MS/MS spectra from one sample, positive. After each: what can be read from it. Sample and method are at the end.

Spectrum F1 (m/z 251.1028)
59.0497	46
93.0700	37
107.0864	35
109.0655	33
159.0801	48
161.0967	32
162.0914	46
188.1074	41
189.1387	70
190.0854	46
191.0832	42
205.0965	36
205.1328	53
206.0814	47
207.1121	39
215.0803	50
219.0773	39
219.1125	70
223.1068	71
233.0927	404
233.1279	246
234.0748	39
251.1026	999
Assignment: The ion is C12H15N2O4+. RT 90 s.

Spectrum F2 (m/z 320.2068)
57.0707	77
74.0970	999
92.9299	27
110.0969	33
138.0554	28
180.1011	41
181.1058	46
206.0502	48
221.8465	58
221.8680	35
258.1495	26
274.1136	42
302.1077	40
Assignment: Formula candidates: C15H30NO6+ 0.54. Under C15H30NO6+: peaks explained: 74.0970 C4H12N+, 57.0707 C4H9+. RT 89 s.

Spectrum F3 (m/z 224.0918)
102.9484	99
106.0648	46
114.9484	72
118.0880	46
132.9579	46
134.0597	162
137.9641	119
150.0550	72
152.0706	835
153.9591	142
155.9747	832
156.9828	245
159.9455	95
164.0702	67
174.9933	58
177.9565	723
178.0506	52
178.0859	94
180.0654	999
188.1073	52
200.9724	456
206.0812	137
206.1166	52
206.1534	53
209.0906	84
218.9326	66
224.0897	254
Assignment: The ion is C11H14NO4+. RT 80 s.

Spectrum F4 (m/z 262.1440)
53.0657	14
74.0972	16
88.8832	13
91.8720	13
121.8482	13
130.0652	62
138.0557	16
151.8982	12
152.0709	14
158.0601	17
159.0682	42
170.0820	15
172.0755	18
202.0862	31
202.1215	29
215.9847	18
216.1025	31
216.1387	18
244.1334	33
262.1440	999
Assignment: Ion C15H20NO3+, likely [M+H]+ of C15H19NO3; structure open. RT 85 s.
Assigned peaks: 74.0972 C4H12N+; 130.0652 C9H8N+; 138.0557 C7H8NO2+; 152.0709 C8H10NO2+; 158.0601 C10H8NO+; 159.0682 C10H9NO+•; 170.0820 C8H12NO3+ (loss of C7H8); 172.0755 C11H10NO+ (loss of C4H10O2); 202.0862 C12H12NO2+ (loss of C3H8O); 216.1025 C13H14NO2+ (loss of C2H6O); 216.1387 C14H18NO+ (loss of CH2O2); 244.1334 C15H18NO2+ (loss of H2O); 262.1440 precursor

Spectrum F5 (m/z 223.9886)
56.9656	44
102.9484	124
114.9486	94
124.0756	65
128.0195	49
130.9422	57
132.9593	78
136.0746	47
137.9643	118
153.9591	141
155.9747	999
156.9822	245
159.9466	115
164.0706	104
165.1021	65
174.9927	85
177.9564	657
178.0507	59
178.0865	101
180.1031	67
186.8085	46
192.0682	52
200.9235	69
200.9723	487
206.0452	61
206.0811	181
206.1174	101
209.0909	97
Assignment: Likely inorganic or metal-containing ion. RT 84 s.

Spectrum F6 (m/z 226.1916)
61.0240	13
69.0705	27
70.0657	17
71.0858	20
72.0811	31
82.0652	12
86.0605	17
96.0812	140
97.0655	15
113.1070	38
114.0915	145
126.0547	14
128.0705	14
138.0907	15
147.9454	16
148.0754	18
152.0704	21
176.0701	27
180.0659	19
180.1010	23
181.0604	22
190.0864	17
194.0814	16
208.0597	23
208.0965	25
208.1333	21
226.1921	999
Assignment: Ion C12H24N3O+, likely [M+H]+ of C12H23N3O; structure open. A better scan would help confirm this. RT 86 s.
Assigned peaks: 69.0705 C5H9+; 70.0657 C4H8N+; 71.0858 C5H11+; 72.0811 C4H10N+; 82.0652 C5H8N+; 86.0605 C4H8NO+; 96.0812 C6H10N+; 97.0655 C6H9O+; 113.1070 C6H13N2+; 114.0915 C6H12NO+; 138.0907 C8H12NO+ (loss of C4H12N2); 226.1921 precursor

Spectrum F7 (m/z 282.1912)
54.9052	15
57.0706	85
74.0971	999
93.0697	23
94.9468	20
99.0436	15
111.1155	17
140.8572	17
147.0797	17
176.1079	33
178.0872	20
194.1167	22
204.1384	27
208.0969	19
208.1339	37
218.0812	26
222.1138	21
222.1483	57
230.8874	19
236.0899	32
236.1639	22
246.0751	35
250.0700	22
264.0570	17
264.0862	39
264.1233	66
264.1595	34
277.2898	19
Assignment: Tentative composition C12H28NO6+. The call may need more than this one scan. RT 82 s.
Assigned peaks: 57.0706 C4H9+

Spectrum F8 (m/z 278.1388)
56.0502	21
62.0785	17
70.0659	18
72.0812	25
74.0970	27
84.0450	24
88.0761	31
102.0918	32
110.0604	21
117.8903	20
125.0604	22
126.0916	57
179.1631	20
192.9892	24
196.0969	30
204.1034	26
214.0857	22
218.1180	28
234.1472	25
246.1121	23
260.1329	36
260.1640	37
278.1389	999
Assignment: Tentative composition C15H20NO4+. RT 80 s.
Assigned peaks: 56.0502 C3H6N+; 70.0659 C4H8N+; 72.0812 C4H10N+; 74.0970 C4H12N+; 84.0450 C4H6NO+; 88.0761 C4H10NO+; 102.0918 C5H12NO+; 110.0604 C6H8NO+; 125.0604 C7H9O2+; 126.0916 C7H12NO+; 196.0969 C10H14NO3+ (loss of C5H6O); 204.1034 C12H14NO2+ (loss of C3H6O2); 218.1180 C13H16NO2+ (loss of C2H4O2); 278.1389 precursor

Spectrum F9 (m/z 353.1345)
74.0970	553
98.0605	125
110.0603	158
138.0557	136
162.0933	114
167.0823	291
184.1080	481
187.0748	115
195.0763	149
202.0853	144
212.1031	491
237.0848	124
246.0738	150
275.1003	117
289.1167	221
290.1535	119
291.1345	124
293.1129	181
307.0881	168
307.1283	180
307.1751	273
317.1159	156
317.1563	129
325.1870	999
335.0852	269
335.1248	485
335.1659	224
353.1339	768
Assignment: Tentative composition C16H21N2O7+. A better scan would help confirm this. RT 87 s.

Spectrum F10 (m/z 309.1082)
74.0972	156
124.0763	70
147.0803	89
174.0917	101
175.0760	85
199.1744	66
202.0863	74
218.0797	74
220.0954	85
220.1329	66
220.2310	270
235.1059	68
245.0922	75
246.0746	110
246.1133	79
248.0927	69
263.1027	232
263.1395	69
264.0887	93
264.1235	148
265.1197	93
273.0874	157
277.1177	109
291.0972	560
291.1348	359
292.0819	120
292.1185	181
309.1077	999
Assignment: Ion C14H17N2O6+, likely [M+H]+ of C14H16N2O6; structure open. RT 82 s.

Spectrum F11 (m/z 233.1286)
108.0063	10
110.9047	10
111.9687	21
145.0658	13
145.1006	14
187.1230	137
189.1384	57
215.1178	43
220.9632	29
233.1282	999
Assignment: Ion C13H17N2O2+, likely [M+H]+ of C13H16N2O2; structure open. RT 87 s.
Assigned peaks: 145.0658 C10H9O+ (loss of C3H8N2O); 145.1006 C11H13+ (loss of C2H4N2O2); 187.1230 C12H15N2+ (loss of CH2O2); 189.1384 C12H17N2+ (loss of CO2); 215.1178 C13H15N2O+ (loss of H2O); 233.1282 precursor

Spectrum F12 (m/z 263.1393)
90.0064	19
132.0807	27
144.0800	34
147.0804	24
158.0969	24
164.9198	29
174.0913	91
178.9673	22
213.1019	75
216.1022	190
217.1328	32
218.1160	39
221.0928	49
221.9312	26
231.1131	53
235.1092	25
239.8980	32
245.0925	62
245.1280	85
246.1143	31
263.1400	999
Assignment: Ion C14H19N2O3+, likely [M+H]+ of C14H18N2O3; structure open. RT 83 s.
Assigned peaks: 132.0807 C9H10N+; 147.0804 C10H11O+; 158.0969 C11H12N+; 174.0913 C11H12NO+ (loss of C3H7NO2); 213.1019 C13H13N2O+ (loss of CH6O2); 216.1022 C13H14NO2+ (loss of CH5NO); 221.0928 C11H13N2O3+ (loss of C3H6); 231.1131 C13H15N2O2+ (loss of CH4O); 235.1092 C12H15N2O3+ (loss of C2H4); 263.1400 precursor

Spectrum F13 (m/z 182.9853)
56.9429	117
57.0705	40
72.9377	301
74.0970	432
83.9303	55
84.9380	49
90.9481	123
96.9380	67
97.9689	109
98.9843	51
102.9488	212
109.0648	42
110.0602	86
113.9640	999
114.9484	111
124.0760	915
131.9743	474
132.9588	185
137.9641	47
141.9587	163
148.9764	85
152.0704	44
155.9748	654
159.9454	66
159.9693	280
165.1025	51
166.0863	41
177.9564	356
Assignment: Likely inorganic or metal-containing ion. RT 90 s.

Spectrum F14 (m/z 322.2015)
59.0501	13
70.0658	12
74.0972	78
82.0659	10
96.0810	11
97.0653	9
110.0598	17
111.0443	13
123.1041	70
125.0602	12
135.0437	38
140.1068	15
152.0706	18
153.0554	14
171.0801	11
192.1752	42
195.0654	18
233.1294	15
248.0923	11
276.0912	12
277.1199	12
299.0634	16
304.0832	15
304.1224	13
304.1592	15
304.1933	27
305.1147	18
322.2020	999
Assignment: Ion C18H28NO4+, likely [M+H]+ of C18H27NO4; structure open. RT 85 s.
Assigned peaks: 59.0501 C3H7O+; 70.0658 C4H8N+; 74.0972 C4H12N+; 82.0659 C5H8N+; 96.0810 C6H10N+; 97.0653 C6H9O+; 110.0598 C6H8NO+; 111.0443 C6H7O2+; 125.0602 C7H9O2+; 135.0437 C8H7O2+; 140.1068 C8H14NO+; 152.0706 C8H10NO2+; 153.0554 C8H9O3+; 171.0801 C12H11O+; 192.1752 C13H22N+; 195.0654 C10H11O4+; 322.2020 precursor

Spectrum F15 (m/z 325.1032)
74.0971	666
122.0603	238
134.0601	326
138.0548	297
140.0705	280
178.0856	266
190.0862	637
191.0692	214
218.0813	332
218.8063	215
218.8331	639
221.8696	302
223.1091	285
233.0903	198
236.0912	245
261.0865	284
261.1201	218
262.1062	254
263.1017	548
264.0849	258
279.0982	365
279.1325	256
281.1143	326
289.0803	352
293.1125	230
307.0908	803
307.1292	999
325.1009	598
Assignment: Mass differences fit CO2 to 281.1143, CH2O2 to 279.0982. Low-mass fragments fit 140.0705 C7H10NO2+, 134.0601 C8H8NO+, 122.0603 C7H8NO+, 74.0971 C4H12N+. RT 84 s.

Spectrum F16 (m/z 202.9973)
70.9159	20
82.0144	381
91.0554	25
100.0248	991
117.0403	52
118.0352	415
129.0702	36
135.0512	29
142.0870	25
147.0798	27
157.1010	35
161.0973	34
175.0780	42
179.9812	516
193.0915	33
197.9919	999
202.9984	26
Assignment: Probably not a sample metabolite as such: magnesium adduct ion, MgC4H7N2O4S+. RT 85 s.

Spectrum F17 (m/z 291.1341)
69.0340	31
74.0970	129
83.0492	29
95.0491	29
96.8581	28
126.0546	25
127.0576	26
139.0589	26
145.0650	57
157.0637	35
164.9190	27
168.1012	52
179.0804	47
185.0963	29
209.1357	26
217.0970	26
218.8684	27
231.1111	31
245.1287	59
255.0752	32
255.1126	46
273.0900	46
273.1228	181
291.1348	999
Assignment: Tentative composition C15H19N2O4+. RT 89 s.

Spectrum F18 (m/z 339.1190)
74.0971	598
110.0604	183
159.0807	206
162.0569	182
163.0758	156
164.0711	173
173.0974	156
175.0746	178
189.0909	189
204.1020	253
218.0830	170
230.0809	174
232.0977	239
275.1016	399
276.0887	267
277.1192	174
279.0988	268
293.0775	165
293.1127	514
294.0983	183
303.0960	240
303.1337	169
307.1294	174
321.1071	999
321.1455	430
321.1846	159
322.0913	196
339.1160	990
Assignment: Tentative composition C15H19N2O7+. RT 93 s.

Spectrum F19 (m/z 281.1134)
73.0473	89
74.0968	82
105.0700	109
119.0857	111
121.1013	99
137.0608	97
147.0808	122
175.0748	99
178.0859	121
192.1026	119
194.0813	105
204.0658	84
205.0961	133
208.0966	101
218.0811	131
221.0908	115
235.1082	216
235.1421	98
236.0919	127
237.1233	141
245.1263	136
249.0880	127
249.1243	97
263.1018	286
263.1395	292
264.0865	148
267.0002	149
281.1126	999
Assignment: Tentative composition C13H17N2O5+. RT 92 s.
Assigned peaks: 74.0968 C4H12N+; 105.0700 C8H9+; 119.0857 C9H11+; 121.1013 C9H13+; 137.0608 C8H9O2+; 147.0808 C10H11O+; 178.0859 C10H12NO2+; 192.1026 C11H14NO2+ (loss of C2H3NO3); 194.0813 C10H12NO3+ (loss of C3H5NO2); 204.0658 C11H10NO3+ (loss of C2H7NO2); 208.0966 C11H14NO3+ (loss of C2H3NO2); 218.0811 C12H12NO3+ (loss of CH5NO2); 235.1082 C12H15N2O3+ (loss of CH2O2); 236.0919 C12H14NO4+ (loss of CH3NO); 237.1233 C12H17N2O3+ (loss of CO2); 249.0880 C12H13N2O4+ (loss of CH4O); 264.0865 C13H14NO5+ (loss of NH3); 281.1126 precursor

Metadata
Source given for the study: environmental samples
Acquired on: Q Exactive
Study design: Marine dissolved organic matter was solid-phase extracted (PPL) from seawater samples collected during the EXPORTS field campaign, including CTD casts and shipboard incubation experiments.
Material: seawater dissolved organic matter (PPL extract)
Method: LC-MS/MS positive mode, Q Exactive
Setting: shipboard incubation experiment
Project: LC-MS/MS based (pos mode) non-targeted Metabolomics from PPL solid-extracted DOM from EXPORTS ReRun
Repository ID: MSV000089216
